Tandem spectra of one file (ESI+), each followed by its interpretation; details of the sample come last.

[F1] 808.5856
808.582/10000 C44H84NNaO8P+ (precursor)
749.508/1241 C41H75NaO8P+
86.097/410 C5H12N+
625.510/365
603.534/226 C39H71O4+
184.074/223
146.981/201 C2H5NaO4P+
750.510/123
121.104/81
626.513/74
335.255/55 C19H36NaO3+
Interpretation: Composition C44H84NNaO8P+; not identified further. (p = 0.95).

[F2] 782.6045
184.073/10000 C5H15NO4P+
782.602/3923 C45H85NO7P+ (precursor)
60.082/1090
118.121/453 C6H16NO+
Interpretation: Tentative composition C45H85NO7P+.

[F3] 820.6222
184.073/10000 C5H15NO4P+
820.618/7256 C48H87NO7P+ (precursor)
86.096/664 C5H12N+
Interpretation: Ion C48H87NO7P+, likely [M+H]+ of C48H86NO7P; structure open. Class: Glycerophospholipids. (p = 0.89).

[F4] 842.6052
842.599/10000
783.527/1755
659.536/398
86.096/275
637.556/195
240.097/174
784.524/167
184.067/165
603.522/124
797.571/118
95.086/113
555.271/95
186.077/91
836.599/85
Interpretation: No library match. No formula scored well. Fragments with one fitting formula: 95.086 C7H11+, 86.096 C5H12N+.

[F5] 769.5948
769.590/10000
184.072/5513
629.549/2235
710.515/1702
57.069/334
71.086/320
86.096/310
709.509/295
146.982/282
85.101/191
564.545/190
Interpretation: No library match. No formula scored well. Fragments with one fitting formula: 86.096 C5H12N+, 71.086 C5H11+, 57.069 C4H9+.

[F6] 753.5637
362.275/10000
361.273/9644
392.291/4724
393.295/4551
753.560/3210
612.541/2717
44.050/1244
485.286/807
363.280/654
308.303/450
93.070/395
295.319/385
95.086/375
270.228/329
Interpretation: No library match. Formula candidates: C42H77N2O9+ (score 0.11, explains 84%). Fragments with one fitting formula: 44.050 C2H6N+.

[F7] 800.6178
184.073/10000 C5H15NO4P+
800.614/8125 C45H87NO8P+ (precursor)
Interpretation: Ion C45H87NO8P+, likely [M+H]+ of C45H86NO8P; structure open. (p = 0.89).

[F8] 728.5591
337.273/10000 C21H37O3+
392.292/3457 C20H43NO4P+
587.539/1305 C39H71O3+
728.556/1157 C41H79NO7P+ (precursor)
44.050/543 C2H6N+
460.281/434 C23H43NO6P+
338.275/380
Interpretation: Tentatively the lipid PE O-36:3 (C41H78NO7P, [M+H]+). (p = 0.51).

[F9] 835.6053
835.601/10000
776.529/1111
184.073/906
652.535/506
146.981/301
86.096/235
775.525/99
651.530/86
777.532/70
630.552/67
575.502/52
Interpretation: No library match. No formula scored well. Precursor loses C3H9N to 776.529. Fragments with one fitting formula: 86.096 C5H12N+.

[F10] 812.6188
812.618/10000 C46H87NO8P+ (precursor)
184.073/8506 C5H15NO4P+
Interpretation: Ion C46H87NO8P+, likely [M+H]+ of C46H86NO8P; structure open. Class: Glycerophospholipids. (p = 0.89).

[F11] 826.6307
544.339/10000 C28H51NO7P+
184.073/9966 C5H15NO4P+
826.620/4700
794.604/2450 C46H85NO7P+
185.075/1520
545.340/876
526.324/312
Interpretation: Tentative composition C47H89NO8P+. Class: Glycerophospholipids. (p = 0.86).

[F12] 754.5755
392.291/10000 C20H43NO4P+
363.288/9766 C23H39O3+
754.565/3054 C43H81NO7P+ (precursor)
79.054/1891 C6H7+
44.050/1627 C2H6N+
364.290/1063
159.117/829 C12H15+
83.084/795
111.080/745 C7H11O+
614.547/707
307.290/675
613.554/673 C41H73O3+
486.286/580
443.253/481 C23H40O6P+
Interpretation: Tentatively the lipid PE O-38:4 (C43H80NO7P, [M+H]+). (p = 0.56).

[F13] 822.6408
184.072/10000 C5H15NO4P+
822.636/9600 C48H89NO7P+ (precursor)
Interpretation: Ion C48H89NO7P+, likely [M+H]+ of C48H88NO7P; structure open. Class: Glycerophospholipids. (p = 0.73).

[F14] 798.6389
184.073/10000 C5H15NO4P+
798.636/9873 C46H89NO7P+ (precursor)
Interpretation: Tentatively the lipid PC O-38:3 (C46H88NO7P, [M+H]+). (p = 0.68).

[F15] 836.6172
836.614/10000 C46H88NNaO8P+ (precursor)
777.537/1300 C43H79NaO8P+
184.072/594
146.981/485 C2H5NaO4P+
653.543/356
86.096/312 C5H12N+
631.572/185
71.086/97 C5H11+
777.474/94
833.646/91
535.810/80
654.543/79
809.639/75
778.547/74
Interpretation: Tentative composition C46H88NNaO8P+. Class: Glycerophospholipids. (p = 0.65).

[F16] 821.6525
821.650/10000 C46H91N2NaO6P+ (precursor)
762.574/1670 C43H82NNaO6P+
184.073/695
638.582/518 C41H77NNaO2+
86.096/221 C5H12N+
763.578/156
146.981/67
Interpretation: Likely the lipid SM 41:2;O2 (C46H91N2O6P, [M+Na]+). (p = 0.85).

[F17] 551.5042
551.503/10000 C35H67O4+ (precursor)
57.070/1652 C4H9+
239.236/952 C16H31O+
95.086/915 C7H11+
71.086/821 C5H11+
85.101/757 C6H13+
81.070/707 C6H9+
83.085/616 C6H11+
109.101/481 C8H13+
69.070/465 C5H9+
123.117/423 C9H15+
67.055/353 C5H7+
137.131/324 C10H17+
97.102/298 C7H13+
Interpretation: Tentative composition C35H67O4+.

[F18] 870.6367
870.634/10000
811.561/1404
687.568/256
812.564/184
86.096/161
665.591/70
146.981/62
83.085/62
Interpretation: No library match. No formula scored well. Precursor loses C3H9N to 811.561. Fragments with one fitting formula: 86.096 C5H12N+.

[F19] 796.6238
796.619/10000 C44H88NNaO7P+ (precursor)
737.545/2444 C41H79NaO7P+
146.981/623 C2H5NaO4P+
98.981/504
184.077/417
57.034/406
57.069/361 C4H9+
591.578/310
739.856/270
613.548/243
758.901/177
86.096/173 C5H12N+
613.503/138
738.526/89
Interpretation: Tentative composition C44H88NNaO7P+. Class: Glycerophospholipids. (p = 0.80).

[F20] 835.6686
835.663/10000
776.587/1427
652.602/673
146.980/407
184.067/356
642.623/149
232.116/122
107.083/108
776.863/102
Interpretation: Composition C47H93N2NaO6P+; not identified further.

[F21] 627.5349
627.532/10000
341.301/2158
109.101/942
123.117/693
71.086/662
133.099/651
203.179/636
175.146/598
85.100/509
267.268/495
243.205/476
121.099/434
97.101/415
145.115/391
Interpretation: Tentative composition C41H71O4+.

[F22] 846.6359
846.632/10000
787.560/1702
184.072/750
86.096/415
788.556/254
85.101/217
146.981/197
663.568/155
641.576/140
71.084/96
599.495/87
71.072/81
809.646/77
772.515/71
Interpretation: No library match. No formula scored well. Precursor loses C3H9N to 787.560. Fragments with one fitting formula: 86.096 C5H12N+, 85.101 C6H13+.

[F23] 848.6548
848.651/10000 C50H91NO7P+ (precursor)
184.073/8271 C5H15NO4P+
Interpretation: Ion C50H91NO7P+, likely [M+H]+ of C50H90NO7P; structure open. (p = 0.81).

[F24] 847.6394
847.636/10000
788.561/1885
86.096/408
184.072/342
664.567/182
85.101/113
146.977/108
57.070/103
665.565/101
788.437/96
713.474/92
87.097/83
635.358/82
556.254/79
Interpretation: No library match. No formula scored well. Fragments with one fitting formula: 86.096 C5H12N+, 85.101 C6H13+, 57.070 C4H9+.

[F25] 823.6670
823.664/10000 C46H93N2NaO6P+ (precursor)
184.072/7808
764.588/2104 C43H84NNaO6P+
86.096/845 C5H12N+
640.600/562
Interpretation: Tentative composition C46H93N2NaO6P+. (p = 0.89).

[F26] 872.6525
872.650/10000 C50H92NNaO7P+ (precursor)
813.575/1261 C47H83NaO7P+
86.097/220 C5H12N+
814.577/204
689.587/150 C47H77O3+
146.981/128 C2H5NaO4P+
667.596/117 C43H80NaO3+
97.101/59 C7H13+
57.071/52
Interpretation: Ion C50H92NNaO7P+, likely [M+Na]+ of C50H92NO7P; structure open. (p = 0.95).

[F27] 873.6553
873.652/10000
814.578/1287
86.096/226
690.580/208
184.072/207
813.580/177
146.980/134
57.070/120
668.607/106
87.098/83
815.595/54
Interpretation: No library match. No formula scored well. Precursor loses C3H9N to 814.578. Fragments with one fitting formula: 86.096 C5H12N+, 57.070 C4H9+.

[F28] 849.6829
849.679/10000 C48H95N2NaO6P+ (precursor)
184.072/7153
790.605/1250 C45H86NNaO6P+
666.615/407
Interpretation: Tentative composition C48H95N2NaO6P+. (p = 0.65).

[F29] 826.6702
826.669/10000 C48H93NO7P+ (precursor)
184.072/9868 C5H15NO4P+
86.097/376
Interpretation: Ion C48H93NO7P+, likely [M+H]+ of C48H92NO7P; structure open. (p = 0.75).

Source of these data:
Organism: Homo sapiens
Acquired on: 6545 Q-TOF LC/MS
Study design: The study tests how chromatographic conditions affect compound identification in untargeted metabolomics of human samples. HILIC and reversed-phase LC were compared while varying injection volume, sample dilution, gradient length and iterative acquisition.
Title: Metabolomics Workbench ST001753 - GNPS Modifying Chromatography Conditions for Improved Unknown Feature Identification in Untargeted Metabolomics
Tags: GNPS
Repository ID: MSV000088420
